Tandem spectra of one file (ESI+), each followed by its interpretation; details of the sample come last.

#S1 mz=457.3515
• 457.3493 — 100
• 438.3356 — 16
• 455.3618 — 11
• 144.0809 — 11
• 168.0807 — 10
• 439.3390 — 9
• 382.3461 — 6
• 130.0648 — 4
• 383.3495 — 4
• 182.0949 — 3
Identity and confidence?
Mass differences fit C2H2O3 to 383.3495. Low-mass fragments fit 144.0809 C10H10N+, 130.0648 C9H8N+. Possible markers: 130.0648 (indole methylene). No formula scored well. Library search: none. Elutes at 877 s.

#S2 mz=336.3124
• 336.3122 — 100 C19H38N5+ (precursor)
• 280.2498 — 46 C15H30N5+ loss of C4H8
• 224.1872 — 26 C11H22N5+
• 155.1543 — 16 C9H19N2+
• 281.2534 — 7
• 168.1247 — 6 C7H14N5+
• 99.0919 — 4 C5H11N2+
• 126.1021 — 3 C6H12N3+
• 225.1893 — 3
• 180.1496 — 2 C10H18N3+
• 124.0874 — 2 C6H10N3+
• 70.0398 — 2
• 156.1571 — 2
• 112.0608 — 1
Best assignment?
Tentatively 2-N,2-N,4-N,4-N-tetrabutyl-1,3,5-triazine-2,4-diamine, CCCCN(CCCC)c1ncnc(N(CCCC)CCCC)n1 (C19H37N5, [M+H]+). (p = 0.60). Elutes at 805 s.
Chance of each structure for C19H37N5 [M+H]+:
- 2-N,2-N,4-N,4-N-tetrabutyl-1,3,5-triazine-2,4-diamine, CCCCN(CCCC)c1ncnc(N(CCCC)CCCC)n1: 0.60
- CC(C)CN(CC(C)C)c1ncnc(N(CC(C)C)CC(C)C)n1 (in silico): 0.03
- none of these: 0.37

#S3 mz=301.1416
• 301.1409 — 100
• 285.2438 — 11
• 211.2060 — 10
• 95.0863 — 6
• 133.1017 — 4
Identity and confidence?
Best ion formula, uncertain: C16H22NaO4+. This scan alone may not settle the call. Elutes at 778 s.

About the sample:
Species: Burkholderia cenocepacia
Instrument: impact II
Preparation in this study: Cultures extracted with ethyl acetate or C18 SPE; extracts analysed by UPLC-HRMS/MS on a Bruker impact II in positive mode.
Genotype: wild type
Strain: K56-2
Method: positive mode, impact II
Medium: synthetic CF sputum medium (SCFM2)
Title: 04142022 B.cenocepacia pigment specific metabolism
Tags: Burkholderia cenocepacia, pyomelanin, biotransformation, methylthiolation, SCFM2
